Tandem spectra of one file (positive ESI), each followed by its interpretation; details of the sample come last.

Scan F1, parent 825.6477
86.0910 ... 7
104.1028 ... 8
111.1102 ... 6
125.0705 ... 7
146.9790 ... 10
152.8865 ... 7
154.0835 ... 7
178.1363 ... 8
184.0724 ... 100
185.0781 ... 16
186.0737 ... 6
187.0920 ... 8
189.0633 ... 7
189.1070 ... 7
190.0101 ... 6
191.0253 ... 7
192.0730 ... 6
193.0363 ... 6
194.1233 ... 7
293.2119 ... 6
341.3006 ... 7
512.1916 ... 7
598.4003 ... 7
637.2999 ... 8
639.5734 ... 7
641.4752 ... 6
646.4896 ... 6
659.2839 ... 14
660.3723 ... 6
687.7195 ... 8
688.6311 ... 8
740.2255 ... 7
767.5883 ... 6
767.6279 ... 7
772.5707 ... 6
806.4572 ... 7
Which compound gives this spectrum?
Tentative composition C47H90N2O7P+. RT = 519 s

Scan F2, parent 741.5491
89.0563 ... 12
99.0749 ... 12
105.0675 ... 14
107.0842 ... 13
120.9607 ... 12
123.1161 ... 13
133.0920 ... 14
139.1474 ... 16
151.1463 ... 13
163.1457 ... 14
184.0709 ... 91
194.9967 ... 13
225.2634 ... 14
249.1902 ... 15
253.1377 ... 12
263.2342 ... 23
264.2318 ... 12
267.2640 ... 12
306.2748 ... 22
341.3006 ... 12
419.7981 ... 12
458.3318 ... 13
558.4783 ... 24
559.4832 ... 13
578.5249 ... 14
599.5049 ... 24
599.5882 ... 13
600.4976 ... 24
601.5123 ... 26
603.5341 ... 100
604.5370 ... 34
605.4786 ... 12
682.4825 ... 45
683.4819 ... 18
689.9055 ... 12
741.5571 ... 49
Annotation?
Tentative composition C39H79N2NaO7P+. A better scan would help confirm this. RT = 546 s

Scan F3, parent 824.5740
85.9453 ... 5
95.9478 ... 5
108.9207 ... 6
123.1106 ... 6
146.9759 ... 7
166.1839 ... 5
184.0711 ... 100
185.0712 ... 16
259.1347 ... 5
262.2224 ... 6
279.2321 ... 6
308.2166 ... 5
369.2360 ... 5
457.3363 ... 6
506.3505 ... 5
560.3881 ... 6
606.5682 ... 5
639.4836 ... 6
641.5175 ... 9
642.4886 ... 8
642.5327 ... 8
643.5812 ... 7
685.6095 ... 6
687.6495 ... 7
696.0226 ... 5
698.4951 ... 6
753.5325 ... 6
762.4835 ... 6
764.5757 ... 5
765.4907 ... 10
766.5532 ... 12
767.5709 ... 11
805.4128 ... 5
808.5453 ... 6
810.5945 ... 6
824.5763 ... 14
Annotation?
Fragments: 808.5453 C45H79NO9P+, 685.6095 C45H81O4+, 279.2321 C18H31O2+. Tentative composition C46H83NO9P+. RT = 555 s

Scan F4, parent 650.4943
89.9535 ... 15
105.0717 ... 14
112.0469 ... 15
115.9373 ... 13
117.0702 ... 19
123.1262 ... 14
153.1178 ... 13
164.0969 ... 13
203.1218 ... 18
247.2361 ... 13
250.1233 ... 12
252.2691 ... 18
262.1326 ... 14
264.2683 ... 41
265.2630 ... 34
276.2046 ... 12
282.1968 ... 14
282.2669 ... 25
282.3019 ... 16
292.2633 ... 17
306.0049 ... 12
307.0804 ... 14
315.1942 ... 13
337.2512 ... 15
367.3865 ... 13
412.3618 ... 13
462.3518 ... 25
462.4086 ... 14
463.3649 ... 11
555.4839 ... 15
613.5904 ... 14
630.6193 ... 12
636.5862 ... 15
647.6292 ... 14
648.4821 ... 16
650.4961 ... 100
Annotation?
Tentative composition C36H69NNaO7+. Another ion of the same compound would help confirm this. RT = 588 s

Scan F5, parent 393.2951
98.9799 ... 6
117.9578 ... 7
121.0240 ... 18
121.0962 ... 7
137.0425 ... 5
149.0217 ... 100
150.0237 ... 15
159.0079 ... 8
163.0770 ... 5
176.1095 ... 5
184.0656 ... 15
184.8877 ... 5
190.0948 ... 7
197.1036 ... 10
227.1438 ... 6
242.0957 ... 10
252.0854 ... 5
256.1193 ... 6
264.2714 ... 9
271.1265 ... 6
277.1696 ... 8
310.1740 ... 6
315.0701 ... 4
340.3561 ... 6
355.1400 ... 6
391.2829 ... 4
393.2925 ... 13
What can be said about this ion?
Tentative composition C22H42NaO4+. A better scan would help confirm this. RT = 590 s

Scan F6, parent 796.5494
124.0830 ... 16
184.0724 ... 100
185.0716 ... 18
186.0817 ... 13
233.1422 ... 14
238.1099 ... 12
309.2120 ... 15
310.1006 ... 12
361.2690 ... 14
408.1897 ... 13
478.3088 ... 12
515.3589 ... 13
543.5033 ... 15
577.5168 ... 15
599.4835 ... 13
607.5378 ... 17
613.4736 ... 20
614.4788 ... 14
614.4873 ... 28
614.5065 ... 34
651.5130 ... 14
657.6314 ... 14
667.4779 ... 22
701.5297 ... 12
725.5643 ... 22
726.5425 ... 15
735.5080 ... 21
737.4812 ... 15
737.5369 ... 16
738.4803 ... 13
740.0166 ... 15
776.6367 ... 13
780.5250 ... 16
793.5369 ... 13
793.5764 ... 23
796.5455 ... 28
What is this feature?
Tentatively the lipid PC 36:5;O (C44H78NO9P, [M+H]+). RT = 599 s

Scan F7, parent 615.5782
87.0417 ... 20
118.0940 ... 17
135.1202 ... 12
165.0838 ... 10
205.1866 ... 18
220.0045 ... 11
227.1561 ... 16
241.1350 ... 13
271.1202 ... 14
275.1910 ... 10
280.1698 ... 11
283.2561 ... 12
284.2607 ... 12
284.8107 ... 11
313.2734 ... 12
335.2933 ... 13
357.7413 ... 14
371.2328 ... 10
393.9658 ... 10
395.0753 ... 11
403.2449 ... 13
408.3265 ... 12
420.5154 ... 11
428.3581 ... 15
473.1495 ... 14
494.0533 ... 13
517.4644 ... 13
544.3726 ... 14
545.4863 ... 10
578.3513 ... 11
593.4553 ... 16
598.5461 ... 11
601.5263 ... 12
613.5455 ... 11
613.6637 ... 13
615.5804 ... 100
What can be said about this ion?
Tentative composition C38H76N2NaO2+. Another ion of the same compound would help confirm this. RT = 605 s

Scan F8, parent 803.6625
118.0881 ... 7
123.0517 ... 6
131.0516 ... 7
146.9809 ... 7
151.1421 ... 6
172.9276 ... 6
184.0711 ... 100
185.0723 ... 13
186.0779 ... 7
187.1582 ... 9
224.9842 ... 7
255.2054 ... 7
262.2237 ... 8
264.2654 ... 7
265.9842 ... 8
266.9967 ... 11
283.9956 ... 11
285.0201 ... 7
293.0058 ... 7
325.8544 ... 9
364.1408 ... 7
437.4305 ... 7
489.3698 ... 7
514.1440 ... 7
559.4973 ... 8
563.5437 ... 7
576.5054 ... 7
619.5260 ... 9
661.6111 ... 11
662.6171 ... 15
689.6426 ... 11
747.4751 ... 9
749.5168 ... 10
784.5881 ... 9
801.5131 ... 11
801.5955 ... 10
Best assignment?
Likely the lipid SM 40:1;O3 (C45H91N2O7P, [M+H]+). RT = 616 s

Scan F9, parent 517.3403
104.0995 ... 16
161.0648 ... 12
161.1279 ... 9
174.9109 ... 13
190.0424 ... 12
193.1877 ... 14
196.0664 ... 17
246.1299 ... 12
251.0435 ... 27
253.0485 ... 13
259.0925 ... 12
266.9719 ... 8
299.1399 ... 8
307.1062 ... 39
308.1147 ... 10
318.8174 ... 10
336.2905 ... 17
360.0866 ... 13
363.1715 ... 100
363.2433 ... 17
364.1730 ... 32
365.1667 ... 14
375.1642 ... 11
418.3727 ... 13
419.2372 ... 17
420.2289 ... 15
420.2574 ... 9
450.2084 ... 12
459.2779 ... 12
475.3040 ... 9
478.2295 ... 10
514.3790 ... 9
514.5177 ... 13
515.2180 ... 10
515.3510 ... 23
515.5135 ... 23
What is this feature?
Ion formula C31H50O4P+; adduct and structure open. A better scan would help confirm this. Some main peaks are unassigned, so the spectrum may be mixed. RT = 623 s

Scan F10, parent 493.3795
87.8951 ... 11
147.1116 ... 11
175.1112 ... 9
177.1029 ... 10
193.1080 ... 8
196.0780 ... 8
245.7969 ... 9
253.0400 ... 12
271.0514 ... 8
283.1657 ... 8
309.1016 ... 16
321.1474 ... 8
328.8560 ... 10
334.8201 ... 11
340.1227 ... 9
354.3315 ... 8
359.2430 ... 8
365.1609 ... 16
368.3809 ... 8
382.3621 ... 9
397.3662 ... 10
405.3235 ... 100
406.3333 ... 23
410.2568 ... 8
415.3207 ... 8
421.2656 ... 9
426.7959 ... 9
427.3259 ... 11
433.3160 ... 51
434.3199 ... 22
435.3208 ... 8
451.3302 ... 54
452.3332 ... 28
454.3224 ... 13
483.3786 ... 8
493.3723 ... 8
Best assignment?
Mass differences fit C3H6 to 451.3302. Low-mass fragments fit 147.1116 C6H15N2O2+. Tentative formulas, best first: C32H49N2O2+ (score 0.12, explains 58%). RT = 629 s

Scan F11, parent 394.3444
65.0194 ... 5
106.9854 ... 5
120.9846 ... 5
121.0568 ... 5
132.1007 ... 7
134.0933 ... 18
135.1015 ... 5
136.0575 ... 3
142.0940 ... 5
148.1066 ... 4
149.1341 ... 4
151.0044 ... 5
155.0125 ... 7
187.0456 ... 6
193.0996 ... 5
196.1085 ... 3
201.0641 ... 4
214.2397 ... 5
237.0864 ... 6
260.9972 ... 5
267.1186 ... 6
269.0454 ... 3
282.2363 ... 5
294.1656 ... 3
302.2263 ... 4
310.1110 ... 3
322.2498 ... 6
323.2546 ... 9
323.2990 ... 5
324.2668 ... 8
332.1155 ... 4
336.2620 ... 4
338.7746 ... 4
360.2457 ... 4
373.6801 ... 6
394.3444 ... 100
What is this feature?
Tentative composition C28H44N+. A better scan would help confirm this. RT = 636 s

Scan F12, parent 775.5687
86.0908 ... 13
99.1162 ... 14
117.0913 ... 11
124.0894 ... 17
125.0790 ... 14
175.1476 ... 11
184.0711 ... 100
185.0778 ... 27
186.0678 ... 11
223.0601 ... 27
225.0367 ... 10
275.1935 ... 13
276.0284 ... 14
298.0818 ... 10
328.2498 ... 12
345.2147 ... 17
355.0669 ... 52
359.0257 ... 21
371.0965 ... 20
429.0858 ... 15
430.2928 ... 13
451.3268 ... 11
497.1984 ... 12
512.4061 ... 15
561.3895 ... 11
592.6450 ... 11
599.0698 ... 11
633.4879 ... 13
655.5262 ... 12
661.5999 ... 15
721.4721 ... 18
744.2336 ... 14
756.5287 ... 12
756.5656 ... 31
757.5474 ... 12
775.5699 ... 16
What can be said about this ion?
Tentative composition C42H81NO9P+. The selected precursor is its M+1 isotope peak. RT = 641 s

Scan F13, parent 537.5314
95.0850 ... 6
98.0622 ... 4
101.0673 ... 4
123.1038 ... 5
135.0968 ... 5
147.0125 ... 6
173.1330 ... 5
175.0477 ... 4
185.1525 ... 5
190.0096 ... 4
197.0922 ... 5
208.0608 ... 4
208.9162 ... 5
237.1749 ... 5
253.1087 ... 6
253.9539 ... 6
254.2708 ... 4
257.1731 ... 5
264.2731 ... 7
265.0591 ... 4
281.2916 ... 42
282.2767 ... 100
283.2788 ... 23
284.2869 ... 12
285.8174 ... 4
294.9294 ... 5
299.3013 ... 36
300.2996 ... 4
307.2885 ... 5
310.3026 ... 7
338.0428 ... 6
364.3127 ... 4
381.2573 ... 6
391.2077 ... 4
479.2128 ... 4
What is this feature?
Tentative composition C34H69N2O2+. A better scan would help confirm this. Some main peaks are unassigned, so the spectrum may be mixed. RT = 642 s

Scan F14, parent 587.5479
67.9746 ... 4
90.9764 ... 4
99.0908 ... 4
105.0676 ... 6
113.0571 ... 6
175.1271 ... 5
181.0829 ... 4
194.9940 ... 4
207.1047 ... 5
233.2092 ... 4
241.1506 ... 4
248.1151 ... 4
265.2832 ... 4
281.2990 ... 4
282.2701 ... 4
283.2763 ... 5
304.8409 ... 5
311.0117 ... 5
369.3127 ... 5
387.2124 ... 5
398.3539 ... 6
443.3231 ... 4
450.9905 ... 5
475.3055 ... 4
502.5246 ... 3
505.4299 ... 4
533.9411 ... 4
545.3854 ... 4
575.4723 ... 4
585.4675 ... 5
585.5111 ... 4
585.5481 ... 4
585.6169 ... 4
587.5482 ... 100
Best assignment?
Ion formula C36H72N2NaO2+; adduct and structure open. Another ion of the same compound would help confirm this. RT = 645 s

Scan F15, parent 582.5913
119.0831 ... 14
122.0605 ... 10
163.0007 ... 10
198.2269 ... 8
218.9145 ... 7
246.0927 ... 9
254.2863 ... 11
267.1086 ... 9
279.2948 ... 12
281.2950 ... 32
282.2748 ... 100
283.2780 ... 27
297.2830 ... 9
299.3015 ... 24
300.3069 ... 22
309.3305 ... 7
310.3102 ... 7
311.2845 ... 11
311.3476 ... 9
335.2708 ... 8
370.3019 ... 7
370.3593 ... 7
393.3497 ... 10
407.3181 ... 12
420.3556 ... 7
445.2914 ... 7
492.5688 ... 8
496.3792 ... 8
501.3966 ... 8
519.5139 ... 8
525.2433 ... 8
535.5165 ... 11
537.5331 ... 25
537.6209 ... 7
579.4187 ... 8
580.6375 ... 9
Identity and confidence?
Mass differences fit C2H7N to 537.5331. Ion formula C36H76N3O2+; adduct and structure open. Another ion of the same compound would help confirm this. Some main peaks are unassigned, so the spectrum may be mixed. RT = 646 s

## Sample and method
Source given for the study: Homo sapiens
Mass spectrometer: maXis
Preparation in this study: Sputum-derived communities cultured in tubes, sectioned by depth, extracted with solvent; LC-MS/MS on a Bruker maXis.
Run details: treatment: tobramycin; material: sputum culture section
Dataset: 3D WinCF Tubes
